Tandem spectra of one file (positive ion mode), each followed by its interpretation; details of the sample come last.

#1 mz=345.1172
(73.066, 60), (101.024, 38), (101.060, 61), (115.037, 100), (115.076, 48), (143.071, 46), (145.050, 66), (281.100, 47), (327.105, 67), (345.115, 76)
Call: Fragments with one fitting formula: 101.060 C5H9O2+, 101.024 C4H5O3+, 73.066 C4H9O+. Observed at 3.5 min.

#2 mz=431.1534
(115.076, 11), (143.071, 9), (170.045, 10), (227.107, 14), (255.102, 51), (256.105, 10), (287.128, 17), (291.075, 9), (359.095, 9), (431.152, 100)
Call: Unassigned. Observed at 3.6 min.

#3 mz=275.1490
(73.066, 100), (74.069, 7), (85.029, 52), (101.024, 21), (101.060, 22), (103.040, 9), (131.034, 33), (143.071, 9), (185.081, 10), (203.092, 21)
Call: Ion formula probably C13H23O6+. Estimated probability 0.53. Observed at 3.5 min.
Peaks:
- 73.066: C4H9O+
- 85.029: C4H5O2+
- 101.024: C4H5O3+
- 101.060: C5H9O2+
- 103.040: C4H7O3+
- 131.034: C5H7O4+
- 185.081: C9H13O4+ loss of C4H10O2
- 203.092: C9H15O5+ loss of C4H8O

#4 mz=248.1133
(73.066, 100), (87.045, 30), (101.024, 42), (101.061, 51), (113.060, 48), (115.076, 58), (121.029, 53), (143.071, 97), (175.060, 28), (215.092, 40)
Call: Formula candidates: C10H18NO6+ 0.83. If right, neutral C10H17NO6, [M+H]+. Assuming C10H18NO6+: fragments: 175.060 C7H11O5+, 121.029 C7H5O2+, 115.076 C6H11O2+, 113.060 C6H9O2+, 101.061 C5H9O2+, 101.024 C4H5O3+, 87.045 C4H7O2+, 73.066 C4H9O+. Observed at 3.5 min.

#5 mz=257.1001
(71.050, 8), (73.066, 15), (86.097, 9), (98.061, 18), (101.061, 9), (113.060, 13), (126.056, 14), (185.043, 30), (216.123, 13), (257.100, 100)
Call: Fragments with one fitting formula: 101.061 C5H9O2+, 98.061 C5H8NO+, 86.097 C5H12N+, 73.066 C4H9O+, 71.050 C4H7O+. Commonly read as 86.097 (leucine or isoleucine immonium), though other structures fit. Observed at 3.5 min.

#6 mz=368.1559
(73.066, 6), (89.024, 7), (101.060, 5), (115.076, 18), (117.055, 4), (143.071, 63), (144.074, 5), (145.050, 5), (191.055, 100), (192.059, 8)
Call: Fragments with one fitting formula: 89.024 C3H5O3+, 73.066 C4H9O+. Observed at 3.5 min.

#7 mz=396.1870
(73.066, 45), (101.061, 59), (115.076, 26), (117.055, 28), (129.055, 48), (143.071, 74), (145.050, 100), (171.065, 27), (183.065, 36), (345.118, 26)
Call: Fragments with one fitting formula: 117.055 C5H9O3+, 101.061 C5H9O2+, 73.066 C4H9O+. Observed at 3.4 min.

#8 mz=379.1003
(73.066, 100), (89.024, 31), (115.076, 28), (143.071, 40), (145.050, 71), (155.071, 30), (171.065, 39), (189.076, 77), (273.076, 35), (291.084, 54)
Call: Fragments with one fitting formula: 89.024 C3H5O3+, 73.066 C4H9O+. Formula candidates: C16H20NaO9+ 0.25. Observed at 3.4 min.

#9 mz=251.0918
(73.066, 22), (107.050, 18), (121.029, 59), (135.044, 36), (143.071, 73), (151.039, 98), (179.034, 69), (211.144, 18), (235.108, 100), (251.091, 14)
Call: Ion formula probably C13H15O5+. Another ion of the same compound would help confirm this. Estimated probability 0.61. Observed at 3.5 min.
Peaks:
- 73.066: C4H9O+
- 107.050: C7H7O+
- 121.029: C7H5O2+
- 135.044: C8H7O2+
- 151.039: C8H7O3+
- 179.034: C9H7O4+ loss of C4H8O
- 251.091: C13H15O5+ (precursor)

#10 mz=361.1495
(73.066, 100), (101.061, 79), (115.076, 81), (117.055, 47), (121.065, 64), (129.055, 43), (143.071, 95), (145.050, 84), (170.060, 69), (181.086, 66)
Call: Neutral losses: C6H12O6 to 181.086. Fragments with one fitting formula: 117.055 C5H9O3+, 101.061 C5H9O2+, 73.066 C4H9O+. Observed at 3.5 min.

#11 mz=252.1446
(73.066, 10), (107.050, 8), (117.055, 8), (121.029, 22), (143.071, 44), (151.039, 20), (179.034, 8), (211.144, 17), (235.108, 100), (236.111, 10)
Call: Ion formula probably C10H22NO6+. A better scan would help confirm this. Some main peaks are unassigned, so the spectrum may be mixed. Observed at 3.5 min.

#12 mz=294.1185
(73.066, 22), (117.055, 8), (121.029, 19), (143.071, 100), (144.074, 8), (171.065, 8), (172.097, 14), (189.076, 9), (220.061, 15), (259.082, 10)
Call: Neutral losses: H2O + NH3 to 259.082. Formula candidates: C11H20NO8+ 0.81. If right, neutral C11H19NO8, [M+H]+. Assuming C11H20NO8+: fragments: 259.082 C11H15O7+, 189.076 C8H13O5+, 172.097 C8H14NO3+, 171.065 C8H11O4+, 121.029 C7H5O2+, 117.055 C5H9O3+, 73.066 C4H9O+. Observed at 3.4 min.

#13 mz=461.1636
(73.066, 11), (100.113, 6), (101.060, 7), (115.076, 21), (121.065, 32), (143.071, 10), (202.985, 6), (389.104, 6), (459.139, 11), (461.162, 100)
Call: Ion C18H30NaO12+, likely [M+Na]+ of C18H30O12; structure open. Another ion of the same compound would help confirm this. Estimated probability 0.86. Observed at 3.6 min.
Peaks:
- 73.066: C4H9O+
- 101.060: C5H9O2+
- 115.076: C6H11O2+
- 121.065: C8H9O+
- 461.162: C18H30NaO12+ (precursor)

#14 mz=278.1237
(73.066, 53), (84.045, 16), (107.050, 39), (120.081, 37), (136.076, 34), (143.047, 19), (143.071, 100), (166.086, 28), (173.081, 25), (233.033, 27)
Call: Ion formula probably C11H20NO7+. Estimated probability 0.72. Observed at 3.5 min.
Peaks:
- 73.066: C4H9O+
- 107.050: C7H7O+
- 166.086: C9H12NO2+
- 173.081: C8H13O4+

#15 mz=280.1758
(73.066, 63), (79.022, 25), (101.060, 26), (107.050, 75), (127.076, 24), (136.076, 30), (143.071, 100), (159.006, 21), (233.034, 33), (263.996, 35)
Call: Fragments with one fitting formula: 101.060 C5H9O2+, 73.066 C4H9O+. Formula candidates: C12H26NO6+ 0.37. Observed at 3.5 min.

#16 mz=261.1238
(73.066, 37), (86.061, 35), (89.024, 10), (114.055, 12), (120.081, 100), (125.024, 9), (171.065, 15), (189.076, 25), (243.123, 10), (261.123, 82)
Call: Tentatively cyclo(Phe-4-Hyp), O=C1C(Cc2ccccc2)N=C(O)C2CC(O)CN12 or a related isomer (C14H16N2O3, [M+H]+). Class: Carboxylic acids and derivatives. Estimated probability 0.54. Observed at 3.4 min.
Peaks:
- 73.066: C4H9O+
- 86.061: C4H8NO+
- 89.024: C3H5O3+
- 114.055: C5H8NO2+
- 120.081: C8H10N+
- 125.024: C6H5O3+
- 261.123: C14H17N2O3+ (precursor)
Ranked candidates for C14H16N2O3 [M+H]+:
- cyclo(Phe-4-Hyp), O=C1C(Cc2ccccc2)N=C(O)C2CC(O)CN12 (0.16)
- cyclo(-L-Phe-D-6-Hyp), O=C1C(Cc2ccccc2)N=C(O)C2(O)CCCN12 (0.07)
- other (0.77)

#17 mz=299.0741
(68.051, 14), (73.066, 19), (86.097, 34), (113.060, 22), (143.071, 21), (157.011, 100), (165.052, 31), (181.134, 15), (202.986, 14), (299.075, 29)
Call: Fragments with one fitting formula: 86.097 C5H12N+, 73.066 C4H9O+, 68.051 C4H6N+. Commonly read as 86.097 (leucine or isoleucine immonium), though other structures fit. Observed at 3.6 min.

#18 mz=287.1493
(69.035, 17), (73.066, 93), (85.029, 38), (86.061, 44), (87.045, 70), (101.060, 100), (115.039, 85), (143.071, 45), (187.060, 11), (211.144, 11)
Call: Ion formula probably C14H23O6+. Another ion of the same compound would help confirm this. Estimated probability 0.76. Observed at 3.5 min.
Peaks:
- 69.035: C4H5O+
- 73.066: C4H9O+
- 85.029: C4H5O2+
- 87.045: C4H7O2+
- 101.060: C5H9O2+
- 115.039: C5H7O3+
- 187.060: C8H11O5+

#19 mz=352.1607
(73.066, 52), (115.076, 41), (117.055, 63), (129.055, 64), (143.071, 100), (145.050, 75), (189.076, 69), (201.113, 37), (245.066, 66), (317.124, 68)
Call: Neutral losses: H2O + NH3 to 317.124. Fragments with one fitting formula: 117.055 C5H9O3+, 73.066 C4H9O+. Observed at 3.4 min.

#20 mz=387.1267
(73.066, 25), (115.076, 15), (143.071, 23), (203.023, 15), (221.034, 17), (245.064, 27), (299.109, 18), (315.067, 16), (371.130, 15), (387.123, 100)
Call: Fragments with one fitting formula: 73.066 C4H9O+. Observed at 3.4 min.

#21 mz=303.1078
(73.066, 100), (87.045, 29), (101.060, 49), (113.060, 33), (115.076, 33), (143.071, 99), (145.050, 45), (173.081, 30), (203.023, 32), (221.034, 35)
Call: Fragments with one fitting formula: 101.060 C5H9O2+, 87.045 C4H7O2+, 73.066 C4H9O+. Observed at 3.5 min.

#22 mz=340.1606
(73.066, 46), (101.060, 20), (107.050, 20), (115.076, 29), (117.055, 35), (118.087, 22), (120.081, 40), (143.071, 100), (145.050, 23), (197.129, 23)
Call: Fragments with one fitting formula: 120.081 C8H10N+, 118.087 C5H12NO2+, 117.055 C5H9O3+, 101.060 C5H9O2+, 73.066 C4H9O+. Commonly read as 120.081 (phenylalanine immonium), though other structures fit. Formula candidates: C13H26NO9+ 0.44. Observed at 3.5 min.

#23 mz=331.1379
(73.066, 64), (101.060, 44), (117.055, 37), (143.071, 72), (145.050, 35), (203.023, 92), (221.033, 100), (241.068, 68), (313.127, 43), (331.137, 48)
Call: Neutral losses: H2O to 313.127. Fragments with one fitting formula: 117.055 C5H9O3+, 101.060 C5H9O2+, 73.066 C4H9O+. Observed at 3.4 min.

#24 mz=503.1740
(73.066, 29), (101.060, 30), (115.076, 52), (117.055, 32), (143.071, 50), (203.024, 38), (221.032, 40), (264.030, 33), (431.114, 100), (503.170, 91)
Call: Fragments with one fitting formula: 117.055 C5H9O3+, 73.066 C4H9O+. Observed at 3.5 min.

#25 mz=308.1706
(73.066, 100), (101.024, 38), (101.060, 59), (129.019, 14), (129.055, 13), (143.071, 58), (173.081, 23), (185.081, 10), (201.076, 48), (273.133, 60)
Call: Formula candidates: C13H26NO7+ 0.61. If right, neutral C13H22O7, [M+NH4]+. Assuming C13H26NO7+: peaks explained: 273.133 C13H21O6+, 173.081 C8H13O4+, 129.055 C6H9O3+, 129.019 C5H5O4+, 101.060 C5H9O2+, 101.024 C4H5O3+, 73.066 C4H9O+. Observed at 3.5 min.

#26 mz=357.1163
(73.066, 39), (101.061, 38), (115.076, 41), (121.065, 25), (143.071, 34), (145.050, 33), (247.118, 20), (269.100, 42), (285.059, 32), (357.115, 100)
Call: Fragments with one fitting formula: 101.061 C5H9O2+, 73.066 C4H9O+. Observed at 3.6 min.

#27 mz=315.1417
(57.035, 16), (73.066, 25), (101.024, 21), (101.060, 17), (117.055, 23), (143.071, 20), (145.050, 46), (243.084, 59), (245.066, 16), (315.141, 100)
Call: Fragments with one fitting formula: 117.055 C5H9O3+, 101.060 C5H9O2+, 101.024 C4H5O3+, 73.066 C4H9O+, 57.035 C3H5O+. Observed at 3.4 min.

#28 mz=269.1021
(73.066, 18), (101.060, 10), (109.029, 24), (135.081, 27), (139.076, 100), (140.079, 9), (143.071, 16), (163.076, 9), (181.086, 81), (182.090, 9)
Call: Ion C13H17O6+, likely [M+H]+ of C13H16O6; structure open. Estimated probability 0.85. Observed at 3.4 min.
Peaks:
- 73.066: C4H9O+
- 101.060: C5H9O2+
- 109.029: C6H5O2+
- 135.081: C9H11O+
- 139.076: C8H11O2+
- 163.076: C10H11O2+
- 181.086: C10H13O3+ loss of C3H4O3

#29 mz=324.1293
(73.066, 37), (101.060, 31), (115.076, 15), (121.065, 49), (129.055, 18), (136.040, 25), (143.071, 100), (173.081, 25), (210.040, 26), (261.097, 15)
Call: Ion formula probably C12H22NO9+. A better scan would help confirm this. Estimated probability 0.74. Observed at 3.4 min.
Peaks:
- 73.066: C4H9O+
- 101.060: C5H9O2+
- 115.076: C6H11O2+
- 121.065: C8H9O+
- 129.055: C6H9O3+
- 173.081: C8H13O4+
- 210.040: C9H8NO5+
- 261.097: C11H17O7+ loss of CH5NO2

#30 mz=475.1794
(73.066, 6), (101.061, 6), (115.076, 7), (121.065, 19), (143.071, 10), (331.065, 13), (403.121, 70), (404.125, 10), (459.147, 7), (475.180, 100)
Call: Fragments with one fitting formula: 115.076 C6H11O2+, 101.061 C5H9O2+, 73.066 C4H9O+. Observed at 3.5 min.

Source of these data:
Species: Fusarium fujikuroi
Mass spectrometer: Q Exactive
Study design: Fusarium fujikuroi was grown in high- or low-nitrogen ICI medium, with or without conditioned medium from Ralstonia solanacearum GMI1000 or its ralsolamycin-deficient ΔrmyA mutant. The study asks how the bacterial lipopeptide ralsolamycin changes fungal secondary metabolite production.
Medium: high-nitrogen ICI medium (60 mM NH4NO3)
Treatment: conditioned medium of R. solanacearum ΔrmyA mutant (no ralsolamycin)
Material: culture extract
Project: Fusarium
